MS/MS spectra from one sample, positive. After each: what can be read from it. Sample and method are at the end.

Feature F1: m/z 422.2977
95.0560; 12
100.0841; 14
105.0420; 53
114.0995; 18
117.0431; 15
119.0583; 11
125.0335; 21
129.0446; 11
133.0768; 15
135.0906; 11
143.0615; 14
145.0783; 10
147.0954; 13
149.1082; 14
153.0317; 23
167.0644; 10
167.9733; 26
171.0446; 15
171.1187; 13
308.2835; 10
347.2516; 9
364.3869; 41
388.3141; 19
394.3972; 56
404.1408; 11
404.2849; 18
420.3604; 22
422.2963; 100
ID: Low-mass fragments fit 129.0446 C8H5N2+. No confident formula. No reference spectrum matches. Eluted at 4.8 min.

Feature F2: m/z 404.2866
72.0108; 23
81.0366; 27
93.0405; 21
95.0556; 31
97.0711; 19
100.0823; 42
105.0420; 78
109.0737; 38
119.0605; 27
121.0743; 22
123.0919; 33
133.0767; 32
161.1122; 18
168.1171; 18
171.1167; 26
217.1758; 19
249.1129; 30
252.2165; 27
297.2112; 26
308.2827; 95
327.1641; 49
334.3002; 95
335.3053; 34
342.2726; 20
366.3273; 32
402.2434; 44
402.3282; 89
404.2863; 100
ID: Low-mass fragments fit 171.1167 C13H15+, 123.0919 C7H11N2+, 119.0605 C7H7N2+. No confident formula. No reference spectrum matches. Eluted at 4.8 min.

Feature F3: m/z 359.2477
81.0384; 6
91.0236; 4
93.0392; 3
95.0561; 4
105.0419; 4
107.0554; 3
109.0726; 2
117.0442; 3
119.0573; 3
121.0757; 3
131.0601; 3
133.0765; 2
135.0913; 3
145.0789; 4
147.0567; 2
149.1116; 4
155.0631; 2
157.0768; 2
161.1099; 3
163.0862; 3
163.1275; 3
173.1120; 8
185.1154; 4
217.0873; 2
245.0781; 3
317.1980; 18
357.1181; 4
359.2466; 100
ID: Low-mass fragments fit 135.0913 C8H11N2+, 133.0765 C8H9N2+, 131.0601 C8H7N2+, 121.0757 C7H9N2+, 117.0442 C7H5N2+. No confident formula. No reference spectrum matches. Eluted at 4.8 min.

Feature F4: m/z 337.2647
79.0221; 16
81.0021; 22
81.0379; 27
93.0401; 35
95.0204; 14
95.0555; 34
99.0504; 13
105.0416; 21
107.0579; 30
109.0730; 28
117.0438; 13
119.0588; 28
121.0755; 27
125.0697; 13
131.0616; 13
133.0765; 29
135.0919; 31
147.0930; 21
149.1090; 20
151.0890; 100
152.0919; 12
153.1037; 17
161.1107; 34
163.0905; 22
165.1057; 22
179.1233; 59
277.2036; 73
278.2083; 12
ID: Low-mass fragments fit 135.0919 C8H11N2+, 133.0765 C8H9N2+, 121.0755 C7H9N2+. No confident formula. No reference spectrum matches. Eluted at 4.8 min.

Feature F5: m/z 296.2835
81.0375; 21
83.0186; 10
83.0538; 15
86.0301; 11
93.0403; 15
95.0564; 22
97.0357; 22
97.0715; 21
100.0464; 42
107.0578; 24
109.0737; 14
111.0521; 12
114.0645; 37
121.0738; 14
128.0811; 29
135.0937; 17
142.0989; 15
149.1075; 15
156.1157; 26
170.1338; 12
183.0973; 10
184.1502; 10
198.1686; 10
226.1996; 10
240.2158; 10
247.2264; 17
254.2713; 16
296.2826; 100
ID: Neutral losses: C2H2O to 254.2713. No confident formula. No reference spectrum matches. Eluted at 4.8 min.

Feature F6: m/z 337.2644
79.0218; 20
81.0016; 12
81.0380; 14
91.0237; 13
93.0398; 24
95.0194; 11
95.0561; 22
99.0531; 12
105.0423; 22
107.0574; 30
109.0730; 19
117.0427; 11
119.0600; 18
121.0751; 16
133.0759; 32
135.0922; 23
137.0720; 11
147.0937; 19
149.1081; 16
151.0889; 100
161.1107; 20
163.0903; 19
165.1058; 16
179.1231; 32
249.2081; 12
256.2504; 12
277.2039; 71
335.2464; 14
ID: Low-mass fragments fit 135.0922 C8H11N2+, 133.0759 C8H9N2+, 119.0600 C7H7N2+. No confident formula. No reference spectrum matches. Eluted at 4.9 min.

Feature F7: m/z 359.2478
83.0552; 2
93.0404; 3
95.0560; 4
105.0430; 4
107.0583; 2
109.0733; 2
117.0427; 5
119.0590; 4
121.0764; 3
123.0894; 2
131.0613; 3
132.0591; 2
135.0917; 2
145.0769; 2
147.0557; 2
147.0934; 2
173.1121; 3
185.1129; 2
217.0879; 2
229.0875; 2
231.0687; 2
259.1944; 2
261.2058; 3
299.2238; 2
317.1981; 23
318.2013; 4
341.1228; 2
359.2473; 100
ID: Low-mass fragments fit 135.0917 C8H11N2+, 121.0764 C7H9N2+. No confident formula. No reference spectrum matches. Eluted at 4.9 min.

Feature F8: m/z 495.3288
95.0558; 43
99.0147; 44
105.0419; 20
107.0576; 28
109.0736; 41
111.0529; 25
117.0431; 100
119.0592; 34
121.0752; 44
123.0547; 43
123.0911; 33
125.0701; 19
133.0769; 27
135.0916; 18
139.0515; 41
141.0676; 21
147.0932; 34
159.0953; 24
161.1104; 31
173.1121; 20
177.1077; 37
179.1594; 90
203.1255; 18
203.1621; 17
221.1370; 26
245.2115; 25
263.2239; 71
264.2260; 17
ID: Low-mass fragments fit 135.0916 C8H11N2+, 123.0911 C7H11N2+. No confident formula. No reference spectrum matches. Eluted at 4.9 min.

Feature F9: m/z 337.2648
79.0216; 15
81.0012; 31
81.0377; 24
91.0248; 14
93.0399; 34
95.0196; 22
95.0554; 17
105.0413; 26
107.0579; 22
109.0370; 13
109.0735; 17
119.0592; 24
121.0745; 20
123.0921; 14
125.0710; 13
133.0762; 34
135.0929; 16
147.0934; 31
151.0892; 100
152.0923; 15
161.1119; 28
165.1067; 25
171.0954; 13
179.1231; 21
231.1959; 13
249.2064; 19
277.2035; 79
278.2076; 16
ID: Low-mass fragments fit 133.0762 C8H9N2+, 125.0710 C6H9N2O+, 123.0921 C7H11N2+. No confident formula. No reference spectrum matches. Eluted at 4.9 min.

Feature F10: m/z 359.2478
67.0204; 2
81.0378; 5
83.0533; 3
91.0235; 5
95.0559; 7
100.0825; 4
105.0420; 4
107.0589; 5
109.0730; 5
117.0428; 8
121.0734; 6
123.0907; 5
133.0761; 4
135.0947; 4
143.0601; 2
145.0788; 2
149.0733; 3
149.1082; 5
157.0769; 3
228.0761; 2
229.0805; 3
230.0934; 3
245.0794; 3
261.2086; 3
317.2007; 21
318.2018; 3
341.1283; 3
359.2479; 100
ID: Neutral losses: C3H6 to 317.2007. Low-mass fragments fit 143.0601 C9H7N2+, 133.0761 C8H9N2+. No confident formula. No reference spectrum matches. Eluted at 4.9 min.

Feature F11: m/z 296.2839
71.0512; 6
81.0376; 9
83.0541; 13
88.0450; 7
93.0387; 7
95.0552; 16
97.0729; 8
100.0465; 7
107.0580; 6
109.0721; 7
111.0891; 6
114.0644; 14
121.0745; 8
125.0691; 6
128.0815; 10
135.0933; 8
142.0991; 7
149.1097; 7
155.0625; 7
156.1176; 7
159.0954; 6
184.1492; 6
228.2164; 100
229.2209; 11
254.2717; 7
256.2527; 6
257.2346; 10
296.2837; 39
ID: No confident formula. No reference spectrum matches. Eluted at 4.9 min.

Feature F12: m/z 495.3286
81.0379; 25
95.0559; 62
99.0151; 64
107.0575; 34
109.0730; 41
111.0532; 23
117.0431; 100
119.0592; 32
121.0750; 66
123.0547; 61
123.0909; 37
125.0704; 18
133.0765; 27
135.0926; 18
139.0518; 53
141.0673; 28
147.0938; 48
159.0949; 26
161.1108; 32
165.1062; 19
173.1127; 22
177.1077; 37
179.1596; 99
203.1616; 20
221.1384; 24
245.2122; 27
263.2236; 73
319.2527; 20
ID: Low-mass fragments fit 133.0765 C8H9N2+. No confident formula. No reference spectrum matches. Eluted at 4.9 min.

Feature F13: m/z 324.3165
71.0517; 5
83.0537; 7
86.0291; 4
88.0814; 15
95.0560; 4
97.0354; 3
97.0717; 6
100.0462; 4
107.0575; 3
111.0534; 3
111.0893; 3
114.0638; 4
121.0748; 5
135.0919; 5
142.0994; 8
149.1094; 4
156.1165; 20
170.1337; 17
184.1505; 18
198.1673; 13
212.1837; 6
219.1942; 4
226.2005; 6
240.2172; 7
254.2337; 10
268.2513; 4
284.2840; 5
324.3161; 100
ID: No confident formula. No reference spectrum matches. Eluted at 5.1 min.

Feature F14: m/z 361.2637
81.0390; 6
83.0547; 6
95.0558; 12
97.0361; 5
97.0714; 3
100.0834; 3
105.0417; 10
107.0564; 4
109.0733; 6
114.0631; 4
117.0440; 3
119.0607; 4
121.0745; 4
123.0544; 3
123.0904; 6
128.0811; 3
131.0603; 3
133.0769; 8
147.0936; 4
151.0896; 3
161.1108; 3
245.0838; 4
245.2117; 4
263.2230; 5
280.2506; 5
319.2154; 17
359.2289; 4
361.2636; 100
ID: Neutral losses: C3H6 to 319.2154. Low-mass fragments fit 131.0603 C8H7N2+, 119.0607 C7H7N2+. No confident formula. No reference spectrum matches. Eluted at 5.2 min.

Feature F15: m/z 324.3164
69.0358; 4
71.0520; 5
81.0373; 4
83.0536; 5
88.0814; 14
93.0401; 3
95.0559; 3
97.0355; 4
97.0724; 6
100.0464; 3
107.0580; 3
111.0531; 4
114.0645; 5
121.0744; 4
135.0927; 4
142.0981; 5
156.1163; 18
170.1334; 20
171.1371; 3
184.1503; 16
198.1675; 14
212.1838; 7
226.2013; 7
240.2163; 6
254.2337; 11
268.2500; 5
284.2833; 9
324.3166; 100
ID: No confident formula. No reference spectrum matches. Eluted at 5.2 min.

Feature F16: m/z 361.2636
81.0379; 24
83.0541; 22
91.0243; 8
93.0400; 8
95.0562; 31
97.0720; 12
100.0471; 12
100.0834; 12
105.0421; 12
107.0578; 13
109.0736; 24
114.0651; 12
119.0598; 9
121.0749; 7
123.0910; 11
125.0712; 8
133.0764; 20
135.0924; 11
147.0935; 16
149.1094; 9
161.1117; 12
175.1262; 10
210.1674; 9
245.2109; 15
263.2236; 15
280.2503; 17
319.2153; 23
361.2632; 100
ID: Neutral losses: C3H6 to 319.2153. Low-mass fragments fit 133.0764 C8H9N2+, 125.0712 C6H9N2O+, 119.0598 C7H7N2+. No confident formula. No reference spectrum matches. Eluted at 5.2 min.

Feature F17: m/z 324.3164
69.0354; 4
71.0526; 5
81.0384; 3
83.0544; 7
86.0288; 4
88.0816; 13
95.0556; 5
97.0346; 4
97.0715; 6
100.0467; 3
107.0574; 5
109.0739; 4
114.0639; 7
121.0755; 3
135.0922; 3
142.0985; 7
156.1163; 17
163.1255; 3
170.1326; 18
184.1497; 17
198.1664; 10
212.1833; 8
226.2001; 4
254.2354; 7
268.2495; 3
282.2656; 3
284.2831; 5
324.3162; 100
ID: Low-mass fragments fit 121.0755 C7H9N2+. No confident formula. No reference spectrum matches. Eluted at 5.2 min.

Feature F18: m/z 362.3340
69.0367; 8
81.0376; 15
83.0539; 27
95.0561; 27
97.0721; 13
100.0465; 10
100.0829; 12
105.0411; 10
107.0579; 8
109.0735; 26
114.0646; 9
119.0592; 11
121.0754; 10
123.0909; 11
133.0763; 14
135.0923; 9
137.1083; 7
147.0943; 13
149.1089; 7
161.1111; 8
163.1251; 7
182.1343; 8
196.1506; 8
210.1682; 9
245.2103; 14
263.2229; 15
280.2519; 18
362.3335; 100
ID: Low-mass fragments fit 133.0763 C8H9N2+, 121.0754 C7H9N2+. No confident formula. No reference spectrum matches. Eluted at 5.2 min.

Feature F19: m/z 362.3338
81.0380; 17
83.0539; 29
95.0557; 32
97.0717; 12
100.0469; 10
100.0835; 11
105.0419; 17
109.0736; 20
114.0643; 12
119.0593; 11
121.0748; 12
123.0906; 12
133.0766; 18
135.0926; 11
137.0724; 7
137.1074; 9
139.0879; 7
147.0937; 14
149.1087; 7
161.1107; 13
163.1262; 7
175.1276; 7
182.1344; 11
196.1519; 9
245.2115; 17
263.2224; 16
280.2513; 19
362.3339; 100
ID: Low-mass fragments fit 137.1074 C8H13N2+, 133.0766 C8H9N2+. No confident formula. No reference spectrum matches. Eluted at 5.2 min.

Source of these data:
Organism: Moorena bouillonii
Mass spectrometer: impact HD
Material: cyanobacterial biomass
Extract: dichloromethane-methanol (2:1)
Latitude and longitude as deposited: 13.44 N, 144.64 E
Shrimp association: nonshrimp
Setting: Guam
Data set: Moorena bouillonii extracts
